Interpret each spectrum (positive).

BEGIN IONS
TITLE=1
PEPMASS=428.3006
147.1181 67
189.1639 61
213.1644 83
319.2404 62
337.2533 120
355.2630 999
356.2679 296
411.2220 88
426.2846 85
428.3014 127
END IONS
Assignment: Composition C23H42NO6+; not identified further. A better scan would help confirm this. Some main peaks are unassigned, so the spectrum may be mixed. Observed at 4.7 min.

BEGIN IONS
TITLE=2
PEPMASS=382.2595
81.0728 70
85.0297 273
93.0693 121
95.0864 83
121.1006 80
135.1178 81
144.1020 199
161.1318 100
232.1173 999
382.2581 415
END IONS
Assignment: Composition C21H36NO5+; not identified further. A better scan would help confirm this. Observed at 5.0 min.

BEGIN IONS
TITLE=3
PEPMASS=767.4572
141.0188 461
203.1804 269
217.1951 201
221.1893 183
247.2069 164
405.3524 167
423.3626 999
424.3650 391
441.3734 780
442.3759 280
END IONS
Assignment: Likely Soyasaponin IV, CC1(C)CC(O)C2(C)CCC3(C)C(=CCC4C5(C)CCC(OC6OC(C(=O)O)C(O)C(O)C6OC6OCC(O)C(O)C6O)C(C)(CO)C5CCC43C)C2C1 or a close isomer (C41H66O13, [M+H]+). Estimated probability 0.85. Observed at 5.6 min.
Chance of each structure for C41H66O13 [M+H]+: 0.31 Soyasaponin IV, CC1(C)CC(O)C2(C)CCC3(C)C(=CCC4C5(C)CCC(OC6OC(C(=O)O)C(O)C(O)C6OC6OCC(O)C(O)C6O)C(C)(CO)C5CCC43C)C2C1; 0.05 CC1(C)CC(O)C2(C)CCC3(C)C(=CCC4C5(C)CCC(OC6OC(C(=O)O)C(O)C(O)C6OC6OC(CO)C(O)C6O)C(C)(CO)C5CCC43C)C2C1; 0.64 none of these
Peak assignments: 141.0188 C6H5O4+; 203.1804 C15H23+; 217.1951 C16H25+; 247.2069 C17H27O+; 405.3524 C30H45+; 423.3626 C30H47O+; 441.3734 C30H49O2+

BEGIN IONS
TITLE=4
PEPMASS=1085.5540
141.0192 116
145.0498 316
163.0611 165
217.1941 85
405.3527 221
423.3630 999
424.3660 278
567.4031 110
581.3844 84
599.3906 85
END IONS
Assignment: Likely CC1=C(O)C(=O)CC(OC2CC(C)(C)CC3C4=CCC5C6(C)CCC(OC7OC(C(=O)O)C(O)C(O)C7OC7OC(CO)C(O)C(O)C7OC7OC(CO)C(O)C(O)C7O)C(C)(CO)C6CCC5(C)C4(C)CCC23C)O1 or a close isomer (C54H84O22, [M+H]+). Likely class: Prenol lipids. Estimated probability 0.70. Observed at 5.6 min.
Chance of each structure for C54H84O22 [M+H]+: 0.70 CC1=C(O)C(=O)CC(OC2CC(C)(C)CC3C4=CCC5C6(C)CCC(OC7OC(C(=O)O)C(O)C(O)C7OC7OC(CO)C(O)C(O)C7OC7OC(CO)C(O)C(O)C7O)C(C)(CO)C6CCC5(C)C4(C)CCC23C)O1; 0.07 CC1=C(O)C(=O)CC(OC23CCC(C)(C)CC2C2=CCC4C5(C)CCC(OC6OC(C(=O)O)C(O)C(O)C6OC6OC(CO)C(O)C(O)C6OC6OC(CO)C(O)C(O)C6O)C(C)(CO)C5CCC4(C)C2(C)CC3C)O1; 0.23 none of these
Peak assignments: 141.0192 C6H5O4+; 145.0498 C6H9O4+; 163.0611 C6H11O5+; 405.3527 C30H45+; 423.3630 C30H47O+

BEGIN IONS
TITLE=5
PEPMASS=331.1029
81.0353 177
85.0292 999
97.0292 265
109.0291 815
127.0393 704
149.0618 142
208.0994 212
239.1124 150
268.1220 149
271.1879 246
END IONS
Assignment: Ion formula probably C14H19O9+. Estimated probability 0.80. Observed at 5.2 min.
Peak assignments: 85.0292 C4H5O2+; 97.0292 C5H5O2+; 109.0291 C6H5O2+; 127.0393 C6H7O3+

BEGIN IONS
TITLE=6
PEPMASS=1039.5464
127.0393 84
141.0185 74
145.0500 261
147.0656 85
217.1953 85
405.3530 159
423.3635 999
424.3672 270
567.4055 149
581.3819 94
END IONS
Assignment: Likely 3-Rha(1-2)Ara(1-2)GluA-22-DDMP Soyasaponenol B (NMR), CC1=C(O)C(=O)CC(OC2CC(C)(C)CC3C4=CCC5C6(C)CCC(OC7OC(C(=O)O)C(O)C(O)C7OC7OCC(O)C(O)C7OC7OC(C)C(O)C(O)C7O)C(C)(CO)C6CCC5(C)C4(C)CCC23C)O1 or a close isomer (C53H82O20, [M+H]+). Likely class: Organooxygen compounds. Estimated probability 0.79. Observed at 5.8 min.
Chance of each structure for C53H82O20 [M+H]+: 0.79 3-Rha(1-2)Ara(1-2)GluA-22-DDMP Soyasaponenol B (NMR), CC1=C(O)C(=O)CC(OC2CC(C)(C)CC3C4=CCC5C6(C)CCC(OC7OC(C(=O)O)C(O)C(O)C7OC7OCC(O)C(O)C7OC7OC(C)C(O)C(O)C7O)C(C)(CO)C6CCC5(C)C4(C)CCC23C)O1; 0.21 none of these
Peak assignments: 127.0393 C6H7O3+; 141.0185 C6H5O4+; 145.0500 C6H9O4+; 147.0656 C6H11O4+; 217.1953 C16H25+; 405.3530 C30H45+; 423.3635 C30H47O+

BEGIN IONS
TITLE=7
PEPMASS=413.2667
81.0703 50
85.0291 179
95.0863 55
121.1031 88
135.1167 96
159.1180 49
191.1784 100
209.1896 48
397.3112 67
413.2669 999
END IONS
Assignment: Likely formula C24H38O4 ([M+Na]+, ion C24H38NaO4+). Likely class: Steroids and steroid derivatives. Estimated probability 0.81. Observed at 5.8 min.
Chance of each structure for C24H38O4 [M+Na]+: 0.30 Apocholic acid, CC(CCC(=O)O)C1CCC2=C3CCC4CC(O)CCC4(C)C3CC(O)C21C; 0.24 7alpha-hydroxy-3-oxo-5beta-cholan-24-oate, CC(CCC(=O)O)C1CCC2C3C(O)CC4CC(=O)CCC4(C)C3CCC12C; 0.07 CC(CCC(=O)O)C1CCC2C3CC(=O)C4CC(O)CCC4(C)C3CCC12C; 0.04 3beta-Hydroxy-11-oxo-5beta-cholan-24-oic Acid, CC(CCC(=O)O)C1CCC2C3CCC4CC(O)CCC4(C)C3C(=O)CC12C; 0.35 none of these
Peak assignments: 81.0703 C6H9+; 85.0291 C4H5O2+; 95.0863 C7H11+; 135.1167 C10H15+; 159.1180 C12H15+; 413.2669 C24H38NaO4+ (precursor)

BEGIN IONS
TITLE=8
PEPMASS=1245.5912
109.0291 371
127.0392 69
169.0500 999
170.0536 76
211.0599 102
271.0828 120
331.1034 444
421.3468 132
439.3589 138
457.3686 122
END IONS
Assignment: Tentatively Soyasaponin Ah, CC(=O)OCC1OC(OC2C(O)COC(OC3C(O)C(C)(C)CC4C5=CCC6C7(C)CCC(OC8OC(C(=O)O)C(O)C(O)C8OC8OCC(O)C(O)C8O)C(C)(CO)C7CCC6(C)C5(C)CCC43C)C2O)C(OC(C)=O)C(OC(C)=O)C1OC(C)=O or a related isomer (C60H92O27, [M+H]+). Likely class: Prenol lipids. Estimated probability 0.69. Observed at 5.2 min.
Chance of each structure for C60H92O27 [M+H]+: 0.69 Soyasaponin Ah, CC(=O)OCC1OC(OC2C(O)COC(OC3C(O)C(C)(C)CC4C5=CCC6C7(C)CCC(OC8OC(C(=O)O)C(O)C(O)C8OC8OCC(O)C(O)C8O)C(C)(CO)C7CCC6(C)C5(C)CCC43C)C2O)C(OC(C)=O)C(OC(C)=O)C1OC(C)=O; 0.31 none of these
Peak assignments: 109.0291 C6H5O2+; 127.0392 C6H7O3+; 169.0500 C8H9O4+; 271.0828 C12H15O7+; 331.1034 C14H19O9+; 421.3468 C30H45O+; 439.3589 C30H47O2+; 457.3686 C30H49O3+

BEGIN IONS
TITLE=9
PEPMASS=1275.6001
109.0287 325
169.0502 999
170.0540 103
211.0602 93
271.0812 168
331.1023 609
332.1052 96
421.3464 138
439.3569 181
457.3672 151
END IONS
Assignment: Likely Soyasaponin Af, CC(=O)OCC1OC(OC2C(O)COC(OC3C(O)C(C)(C)CC4C5=CCC6C7(C)CCC(OC8OC(C(=O)O)C(O)C(O)C8OC8OC(CO)C(O)C(O)C8O)C(C)(CO)C7CCC6(C)C5(C)CCC43C)C2O)C(OC(C)=O)C(OC(C)=O)C1OC(C)=O or a close isomer (C61H94O28, [M+H]+). Likely class: Organooxygen compounds. Estimated probability 0.78. Observed at 5.2 min.
Chance of each structure for C61H94O28 [M+H]+: 0.78 Soyasaponin Af, CC(=O)OCC1OC(OC2C(O)COC(OC3C(O)C(C)(C)CC4C5=CCC6C7(C)CCC(OC8OC(C(=O)O)C(O)C(O)C8OC8OC(CO)C(O)C(O)C8O)C(C)(CO)C7CCC6(C)C5(C)CCC43C)C2O)C(OC(C)=O)C(OC(C)=O)C1OC(C)=O; 0.22 none of these
Peak assignments: 109.0287 C6H5O2+; 169.0502 C8H9O4+; 211.0602 C10H11O5+; 271.0812 C12H15O7+; 331.1023 C14H19O9+; 421.3464 C30H45O+; 439.3569 C30H47O2+; 457.3672 C30H49O3+

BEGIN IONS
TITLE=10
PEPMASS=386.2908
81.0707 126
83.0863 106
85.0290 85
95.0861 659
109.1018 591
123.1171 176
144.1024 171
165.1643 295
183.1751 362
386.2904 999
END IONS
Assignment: Likely formula C21H39NO5 ([M+H]+, ion C21H40NO5+). Estimated probability 0.85. Observed at 5.4 min.
Peak assignments: 81.0707 C6H9+; 83.0863 C6H11+; 85.0290 C4H5O2+; 95.0861 C7H11+; 109.1018 C8H13+; 123.1171 C9H15+; 144.1024 C7H14NO2+; 165.1643 C12H21+; 183.1751 C12H23O+; 386.2904 C21H40NO5+ (precursor)

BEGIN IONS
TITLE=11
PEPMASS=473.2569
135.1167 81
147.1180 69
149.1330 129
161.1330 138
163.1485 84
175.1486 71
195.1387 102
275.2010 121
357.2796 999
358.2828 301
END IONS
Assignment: Composition C24H41O7S+; not identified further. Observed at 5.3 min.

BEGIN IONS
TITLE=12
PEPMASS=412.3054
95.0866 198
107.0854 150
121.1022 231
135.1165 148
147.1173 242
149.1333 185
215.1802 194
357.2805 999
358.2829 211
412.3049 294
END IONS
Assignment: Ion formula probably C23H42NO5+. A better scan would help confirm this. Estimated probability 0.78. Observed at 5.7 min.
Peak assignments: 95.0866 C7H11+; 107.0854 C8H11+; 121.1022 C9H13+; 135.1165 C10H15+; 147.1173 C11H15+; 149.1333 C11H17+; 215.1802 C16H23+; 412.3049 C23H42NO5+ (precursor)

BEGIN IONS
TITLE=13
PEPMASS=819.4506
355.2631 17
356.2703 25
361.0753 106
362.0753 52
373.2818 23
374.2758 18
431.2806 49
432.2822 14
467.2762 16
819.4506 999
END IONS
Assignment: Tentatively Soyasaponin III, CC1(C)CC(O)C2(C)CCC3(C)C(=CCC4C5(C)CCC(OC6OC(C(=O)O)C(O)C(O)C6OC6OC(CO)C(O)C(O)C6O)C(C)(CO)C5CCC43C)C2C1 or a related isomer (C42H68O14, [M+Na]+). A better scan would help confirm this. Estimated probability 0.51. Observed at 5.5 min.
Chance of each structure for C42H68O14 [M+Na]+: 0.51 Soyasaponin III, CC1(C)CC(O)C2(C)CCC3(C)C(=CCC4C5(C)CCC(OC6OC(C(=O)O)C(O)C(O)C6OC6OC(CO)C(O)C(O)C6O)C(C)(CO)C5CCC43C)C2C1; 0.03 CC1(C)CC2C3=CCC4C5(C)CCC(OC6OC(C(=O)O)C(O)C(O)C6OC6OC(CO)C(O)C(O)C6O)C(C)(CO)C5CCC4(C)C3(C)CCC2(C)CC1O; 0.03 CC1(C)CCC2(C(=O)O)CCC3(C)C(CCC4C5(C)CCCC(C)(OC6OC(C(=O)O)C(O)C(O)C6OC6OC(CO)C(O)C(O)C6O)C5CCC43C)C2(C)C1; 0.43 none of these
Peak assignments: 356.2703 C22H37NaO2+•; 361.0753 C12H18NaO11+; 431.2806 C26H39O5+; 819.4506 C42H68NaO14+ (precursor)

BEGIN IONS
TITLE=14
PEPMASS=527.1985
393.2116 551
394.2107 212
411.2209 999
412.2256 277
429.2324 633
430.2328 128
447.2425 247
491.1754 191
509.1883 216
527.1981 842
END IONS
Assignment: Neutral losses: H2O to 509.1883, SO3 to 447.2425. Observed at 4.9 min.

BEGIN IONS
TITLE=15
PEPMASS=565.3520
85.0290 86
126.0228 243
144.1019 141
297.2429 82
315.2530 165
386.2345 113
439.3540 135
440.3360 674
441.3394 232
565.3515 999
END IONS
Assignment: Likely formula C27H52N2O8S ([M+H]+, ion C27H53N2O8S+). Likely class: Fatty Acyls. Estimated probability 0.95. Observed at 5.2 min.
Chance of each structure for C27H52N2O8S [M+H]+: 0.22 C[N+](C)(C)CC(CC(=O)[O-])OC(=O)CCCCCCCCCCCCCCCCC(=O)NCCS(=O)(=O)O (in silico); 0.78 none of these
Peak assignments: 85.0290 C4H5O2+; 126.0228 C2H8NO3S+; 144.1019 C7H14NO2+; 297.2429 C18H33O3+; 315.2530 C18H35O4+; 439.3540 C25H47N2O4+; 565.3515 C27H53N2O8S+ (precursor)

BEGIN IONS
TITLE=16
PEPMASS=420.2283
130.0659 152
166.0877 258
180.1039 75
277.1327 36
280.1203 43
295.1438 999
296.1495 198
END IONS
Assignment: Ion formula probably C25H30N3O3+. Observed at 5.2 min.

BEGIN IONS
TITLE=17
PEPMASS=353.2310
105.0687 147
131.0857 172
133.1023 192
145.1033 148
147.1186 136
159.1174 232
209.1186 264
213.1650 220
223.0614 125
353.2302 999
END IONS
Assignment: Low-mass fragments fit 159.1174 C12H15+, 133.1023 C10H13+, 131.0857 C10H11+. Observed at 4.8 min.

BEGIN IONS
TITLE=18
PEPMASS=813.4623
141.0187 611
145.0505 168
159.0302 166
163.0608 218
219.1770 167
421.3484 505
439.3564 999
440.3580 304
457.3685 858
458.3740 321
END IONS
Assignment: Low-mass fragments fit 163.0608 C6H11O5+. Observed at 5.2 min.

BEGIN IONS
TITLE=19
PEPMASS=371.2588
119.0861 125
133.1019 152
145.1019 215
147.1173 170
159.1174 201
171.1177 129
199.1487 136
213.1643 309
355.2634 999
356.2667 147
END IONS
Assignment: Composition C24H35O3+; not identified further. Likely class: Steroids and steroid derivatives. Estimated probability 1.00. Observed at 4.7 min.
Peak assignments: 119.0861 C9H11+; 133.1019 C10H13+; 145.1019 C11H13+; 147.1173 C11H15+; 159.1174 C12H15+; 171.1177 C13H15+; 199.1487 C15H19+; 213.1643 C16H21+

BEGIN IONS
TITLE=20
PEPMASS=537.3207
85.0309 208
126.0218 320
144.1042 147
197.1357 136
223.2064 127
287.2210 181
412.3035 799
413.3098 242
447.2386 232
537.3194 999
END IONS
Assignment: Likely formula C25H48N2O8S ([M+H]+, ion C25H49N2O8S+). Likely class: Fatty Acyls. A better scan would help confirm this. Estimated probability 0.88. Observed at 4.8 min.
Chance of each structure for C25H48N2O8S [M+H]+: 0.18 C[N+](C)(C)CC(CC(=O)[O-])OC(=O)CCCCCCCCCCCCCCC(=O)NCCS(=O)(=O)O (in silico); 0.82 none of these
Peak assignments: 126.0218 C2H8NO3S+; 197.1357 C12H21S+; 223.2064 C15H27O+; 537.3194 C25H49N2O8S+ (precursor)

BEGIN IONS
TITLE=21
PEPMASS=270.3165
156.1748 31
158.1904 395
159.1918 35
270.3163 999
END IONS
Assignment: [M]+ of C18H40N, probably Dimethyldioctylammonium, CCCCCCCC[N+](C)(C)CCCCCCCC. Likely class: Organonitrogen compounds. Estimated probability 0.83. Observed at 6.2 min.
Chance of each structure for C18H40N [M]+: 0.83 Dimethyldioctylammonium, CCCCCCCC[N+](C)(C)CCCCCCCC; 0.17 none of these
Peak assignments: 156.1748 C10H22N+; 158.1904 C10H24N+; 270.3163 C18H40N+ (precursor)

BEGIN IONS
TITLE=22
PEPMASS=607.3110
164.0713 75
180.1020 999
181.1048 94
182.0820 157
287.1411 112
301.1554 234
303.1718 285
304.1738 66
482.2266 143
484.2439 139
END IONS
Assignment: Likely formula C33H42N4O7 ([M+H]+, ion C33H43N4O7+). Likely class: Tetrapyrroles and derivatives. Estimated probability 0.86. Observed at 4.7 min.
Peak assignments: 164.0713 C9H10NO2+; 180.1020 C10H14NO2+; 182.0820 C9H12NO3+; 287.1411 C16H19N2O3+; 301.1554 C17H21N2O3+; 303.1718 C17H23N2O3+; 484.2439 C26H34N3O6+

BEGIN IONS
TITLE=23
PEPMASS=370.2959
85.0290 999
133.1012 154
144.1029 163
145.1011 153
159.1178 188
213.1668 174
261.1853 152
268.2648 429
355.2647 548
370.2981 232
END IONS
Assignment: Probably CAR 14:1, C21H40NO4, as [M]+. Estimated probability 0.73. Observed at 5.9 min.
Peak assignments: 85.0290 C4H5O2+; 133.1012 C10H13+; 144.1029 C7H14NO2+; 145.1011 C11H13+; 159.1178 C12H15+; 268.2648 C17H34NO+; 370.2981 C21H40NO4+ (precursor)

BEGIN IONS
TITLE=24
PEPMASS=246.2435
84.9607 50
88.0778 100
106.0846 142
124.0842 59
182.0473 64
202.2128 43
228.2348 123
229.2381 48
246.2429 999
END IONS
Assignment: Composition C14H32NO2+; not identified further. A better scan would help confirm this. Observed at 4.6 min.

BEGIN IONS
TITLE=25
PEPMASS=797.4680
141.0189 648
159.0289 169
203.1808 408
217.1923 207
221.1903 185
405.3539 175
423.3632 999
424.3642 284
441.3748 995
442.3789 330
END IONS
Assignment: Tentatively Soyasaponin III, CC1(C)CC(O)C2(C)CCC3(C)C(=CCC4C5(C)CCC(OC6OC(C(=O)O)C(O)C(O)C6OC6OC(CO)C(O)C(O)C6O)C(C)(CO)C5CCC43C)C2C1 or a related isomer (C42H68O14, [M+H]+). Likely class: Prenol lipids. Estimated probability 0.67. Observed at 5.6 min.
Chance of each structure for C42H68O14 [M+H]+: 0.67 Soyasaponin III, CC1(C)CC(O)C2(C)CCC3(C)C(=CCC4C5(C)CCC(OC6OC(C(=O)O)C(O)C(O)C6OC6OC(CO)C(O)C(O)C6O)C(C)(CO)C5CCC43C)C2C1; 0.07 CC1(C)CC2C3=CCC4C5(C)CCC(OC6OC(C(=O)O)C(O)C(O)C6OC6OC(CO)C(O)C(O)C6O)C(C)(CO)C5CCC4(C)C3(C)CCC2(C)CC1O; 0.26 none of these
Peak assignments: 141.0189 C6H5O4+; 159.0289 C6H7O5+; 203.1808 C15H23+; 221.1903 C15H25O+; 405.3539 C30H45+; 423.3632 C30H47O+; 441.3748 C30H49O2+

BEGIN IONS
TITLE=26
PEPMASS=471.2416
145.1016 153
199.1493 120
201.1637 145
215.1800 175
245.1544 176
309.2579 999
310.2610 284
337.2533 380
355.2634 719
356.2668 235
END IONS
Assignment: Likely formula C24H38O7S ([M+H]+, ion C24H39O7S+). Likely class: Steroids and steroid derivatives. Estimated probability 0.85. Observed at 5.1 min.
Chance of each structure for C24H38O7S [M+H]+: 0.13 CC(CCC(=O)O)C1CCC2C3CCC4CC(OS(=O)(=O)O)CCC4(C)C3CC(=O)C12C (in silico); 0.87 none of these
Peak assignments: 145.1016 C11H13+; 199.1493 C15H19+; 201.1637 C15H21+; 215.1800 C16H23+; 245.1544 C16H21O2+; 309.2579 C23H33+

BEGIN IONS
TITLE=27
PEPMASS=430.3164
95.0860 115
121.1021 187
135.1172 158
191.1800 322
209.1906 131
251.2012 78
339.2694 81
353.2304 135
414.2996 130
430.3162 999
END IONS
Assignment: Likely formula C23H43NO6 ([M+H]+, ion C23H44NO6+). Likely class: Fatty Acyls. Estimated probability 0.70. Observed at 5.2 min.
Peak assignments: 95.0860 C7H11+; 121.1021 C9H13+; 135.1172 C10H15+; 191.1800 C14H23+; 209.1906 C14H25O+; 251.2012 C16H27O2+; 430.3162 C23H44NO6+ (precursor)

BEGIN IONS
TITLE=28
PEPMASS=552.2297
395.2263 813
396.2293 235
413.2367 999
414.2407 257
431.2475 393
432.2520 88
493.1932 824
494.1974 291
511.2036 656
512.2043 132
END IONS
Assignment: Ranked ion formulas (unconfirmed): C20H40N3NaO11P+ 0.17. Observed at 5.0 min.

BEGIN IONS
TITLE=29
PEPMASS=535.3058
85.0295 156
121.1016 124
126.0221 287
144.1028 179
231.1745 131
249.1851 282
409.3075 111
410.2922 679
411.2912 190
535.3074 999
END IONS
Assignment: Likely formula C25H46N2O8S ([M+H]+, ion C25H47N2O8S+). Estimated probability 0.79. Observed at 4.6 min.
Chance of each structure for C25H46N2O8S [M+H]+: 0.22 C[N+](C)(C)CC(CC(=O)[O-])OC(=O)CCCCCCCC=CCCCCCC(=O)NCCS(=O)(=O)O (in silico); 0.78 none of these
Peak assignments: 85.0295 C4H5O2+; 121.1016 C9H13+; 126.0221 C2H8NO3S+; 144.1028 C7H14NO2+; 231.1745 C16H23O+; 249.1851 C16H25O2+; 409.3075 C23H41N2O4+; 410.2922 C23H40NO5+; 411.2912 C19H43N2O5S+; 535.3074 C25H47N2O8S+ (precursor)

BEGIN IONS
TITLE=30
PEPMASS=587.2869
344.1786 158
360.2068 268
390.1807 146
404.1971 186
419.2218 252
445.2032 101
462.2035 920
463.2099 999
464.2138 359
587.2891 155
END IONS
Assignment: Likely formula C33H38N4O6 ([M+H]+, ion C33H39N4O6+). Likely class: Tetrapyrroles and derivatives. Estimated probability 0.90. Observed at 4.9 min.
Chance of each structure for C33H38N4O6 [M+H]+: 0.12 C=CC1=C(C)C(=O)NC1=CC1=NC(=Cc2[nH]c(CC3NC(=O)C(CC)=C3C)c(C)c2CCC(=O)O)C(CCC(=O)O)=C1C (in silico); 0.88 none of these
Peak assignments: 344.1786 C24H24O2+•; 360.2068 C23H26N3O+; 390.1807 C20H26N2O6+•; 404.1971 C24H26N3O3+; 445.2032 C28H29O5+; 462.2035 C26H28N3O5+; 463.2099 C26H29N3O5+•; 587.2891 C33H39N4O6+ (precursor)

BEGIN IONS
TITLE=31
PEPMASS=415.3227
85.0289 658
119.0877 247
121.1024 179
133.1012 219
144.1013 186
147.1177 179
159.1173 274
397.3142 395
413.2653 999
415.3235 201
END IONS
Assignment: Ion formula probably C27H43O3+. A better scan would help confirm this. Observed at 5.9 min.

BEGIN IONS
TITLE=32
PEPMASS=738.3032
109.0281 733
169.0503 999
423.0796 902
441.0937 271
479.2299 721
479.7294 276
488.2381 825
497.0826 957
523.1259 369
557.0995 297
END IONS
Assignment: Low-mass fragments fit 169.0503 C8H9O4+. Observed at 5.0 min.

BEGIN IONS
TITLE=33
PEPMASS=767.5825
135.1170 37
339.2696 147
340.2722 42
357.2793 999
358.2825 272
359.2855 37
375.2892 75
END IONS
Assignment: Tentatively CC(CCC(=O)OC1CCC2(C)C(CCC3C2CC(O)C2(C)C(C(C)CCC(=O)O)CCC32)C1)C1CCC2C3CCC4CC(O)CCC4(C)C3CC(O)C12C or a related isomer (C48H78O7, [M+H]+). Likely class: Steroids and steroid derivatives. Estimated probability 0.52. Observed at 5.7 min.
Chance of each structure for C48H78O7 [M+H]+: 0.12 CC(CCC(=O)OC1CCC2(C)C(C1)CC(O)C1C2CCC2(C)C(C(C)CCC(=O)O)CCC12)C1CCC2C3C(O)CC4CC(O)CCC4(C)C3CCC12C; 0.08 CC(CCC(=O)OC1CCC2(C)C(CCC3C2CC(O)C2(C)C(C(C)CCC(=O)O)CCC32)C1)C1CCC2C3CCC4CC(O)CCC4(C)C3CC(O)C12C; 0.03 CC(CCC(=O)O)C1CCC2C3C(O)CC4CC(OC(=O)CCC(C)C5CCC6C7CCC8CC(O)CCC8(C)C7CC(O)C56C)CCC4(C)C3CCC12C; 0.03 CC(CCC(=O)OC1CCC2(C)C(C1)CC(O)C1C2CCC2(C)C(C(C)CCC(=O)O)CCC12)C1CCC2C3CC(O)C4CC(O)CCC4(C)C3CCC12C; 0.03 CC(CCC(=O)OC1CC2CC(O)CCC2(C)C2CCC3(C)C(C(C)CCC(=O)O)CCC3C12)C1CCC2C3C(O)CC4CC(O)CCC4(C)C3CCC12C; 0.71 none of these
Peak assignments: 339.2696 C24H35O+; 357.2793 C24H37O2+; 375.2892 C24H39O3+

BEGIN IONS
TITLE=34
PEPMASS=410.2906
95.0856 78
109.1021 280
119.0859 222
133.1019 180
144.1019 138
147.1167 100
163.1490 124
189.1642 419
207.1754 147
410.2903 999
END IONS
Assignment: Likely formula C23H39NO5 ([M+H]+, ion C23H40NO5+). Estimated probability 0.79. Observed at 5.5 min.
Peak assignments: 95.0856 C7H11+; 109.1021 C8H13+; 119.0859 C9H11+; 133.1019 C10H13+; 144.1019 C7H14NO2+; 147.1167 C11H15+; 163.1490 C12H19+; 189.1642 C14H21+; 207.1754 C14H23O+; 410.2903 C23H40NO5+ (precursor)

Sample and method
Source: Acinonyx jubatus
MS platform: maXis
Method: C18 UHPLC, maXis Q-TOF, positive mode
Material: feces
Treatment: beef-only diet
Extract: 50% methanol
Project: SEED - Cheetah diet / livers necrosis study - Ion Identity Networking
